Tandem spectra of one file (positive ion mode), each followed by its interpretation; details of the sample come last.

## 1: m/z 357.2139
m/z 84.0444: 0.589 "C4H6NO+" | 84.0791: 0.490 | 101.0719: 0.273 "C4H9N2O+" | 110.0712: 0.542 "C5H8N3+" | 129.1062: 0.198 | 130.0862: 0.347 "C6H12NO2+" | 147.1127: 1.000 "C6H15N2O2+" | 150.1301: 0.157 | 167.0816: 0.229 "C8H11N2O2+ loss of C8H18N2O3" | 178.0401: 0.165 | 181.1058: 0.154 | 182.1258: 0.151 | 183.1125: 0.760 "C9H15N2O2+ loss of C7H14N2O3" | 183.1540: 0.162 | 194.0816: 0.207 "C10H12NO3+ loss of C6H17N3O2" | 197.1327: 0.182 | 208.1138: 0.162 | 243.0416: 0.179 | 246.1829: 0.377 | 257.0131: 0.162 | 312.2015: 0.182 | 357.2150: 0.545 "C16H29N4O5+ precursor".
Interpretation: Best ion formula, uncertain: C16H29N4O5+. Eluted at 1.0 min.
Structure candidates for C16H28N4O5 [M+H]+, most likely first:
0.05 CCCC(NC(=O)C1CCC(=O)N1)C(=O)NC(CCCCN)C(=O)O (in silico)
0.05 PyroGlu-Val-Lys, CC(C)C(NC(=O)C1CCC(=O)N1)C(=O)NC(CCCCN)C(=O)O
0.90 other

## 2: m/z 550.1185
m/z 84.0790: 0.067 | 97.0273: 0.212 "C3H3N3O+•" | 98.0325: 0.117 | 112.0507: 1.000 "C4H6N3O+" | 113.0549: 0.232 | 115.0408: 0.065 | 126.0564: 0.077 | 147.0778: 0.063 | 190.0517: 0.077 | 200.1106: 0.065 | 224.1071: 0.088 | 237.0937: 0.078 | 244.1245: 0.077 | 318.0808: 0.069 | 319.0934: 0.078 | 326.1923: 0.084 | 342.0498: 0.082 "C12H13N3O7P+" | 377.0520: 0.065 | 438.3311: 0.073 | 466.6569: 0.084 | 515.0536: 0.077 | 548.2268: 0.066.
Interpretation: Best ion formula, uncertain: C18H25N5O13P+. Eluted at 1.0 min.
Structure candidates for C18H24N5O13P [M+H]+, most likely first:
0.23 Nc1ccn(C2OC(CO)C(OP(=O)(O)OCC3OC(n4ccc(=O)[nH]c4=O)C(O)C3O)C2O)c(=O)n1
0.17 Nc1ccn(C2OC(COP(=O)(O)OC3C(CO)OC(n4ccc(=O)[nH]c4=O)C3O)C(O)C2O)c(=O)n1
0.07 Nc1ccn(C2OC(COP(=O)(O)OC3C(O)C(CO)OC3n3ccc(=O)[nH]c3=O)C(O)C2O)c(=O)n1
0.06 Nc1ccn(C2OC(CO)C(C(OP(=O)(O)O)C3OC(n4ccc(=O)[nH]c4=O)C(O)C3O)C2O)c(=O)n1
0.06 Nc1ccn(C2OC(CC3(CO)OC(n4ccc(=O)[nH]c4=O)C(O)C3OP(=O)(O)O)C(O)C2O)c(=O)n1
0.41 other

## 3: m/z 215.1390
m/z 82.0643: 0.066 "C5H8N+ loss of C5H11NO3" | 84.0802: 0.072 "C5H10N+ loss of C5H9NO3" | 84.9614: 0.035 | 94.0651: 0.037 | 97.0806: 0.037 | 98.0609: 0.095 "C5H8NO+ loss of C5H11NO2" | 99.0896: 0.071 | 102.0566: 0.033 | 112.0394: 0.047 "C5H6NO2+ loss of C5H13NO" | 116.0709: 0.469 "C5H10NO2+ loss of C5H9NO" | 125.0714: 1.000 "C6H9N2O+ loss of C4H10O2" | 126.0752: 0.063 | 127.0837: 0.069 | 136.1169: 0.039 | 145.0473: 0.037 | 149.0655: 0.043 | 152.0561: 0.058 | 154.0664: 0.050 | 168.0118: 0.140 | 172.0285: 0.033 | 194.0804: 0.035 | 195.0802: 0.055.
Interpretation: Ion C10H19N2O3+, likely [M+H]+ of C10H18N2O3; structure open. Eluted at 1.0 min.

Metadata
Source: Bifidobacterium angulatum
Acquired on: maXis
Study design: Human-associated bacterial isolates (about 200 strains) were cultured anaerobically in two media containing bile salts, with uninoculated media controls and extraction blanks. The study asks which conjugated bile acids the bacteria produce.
Sample: medium: fecal culture medium with bile salts; time: 72 h anaerobic incubation; extract: methanol; material: bacterial culture; strain: Bifidobacterium angulatum F16_22; method: polar C18 reverse phase, positive ESI, maXis Q-ToF
Dataset: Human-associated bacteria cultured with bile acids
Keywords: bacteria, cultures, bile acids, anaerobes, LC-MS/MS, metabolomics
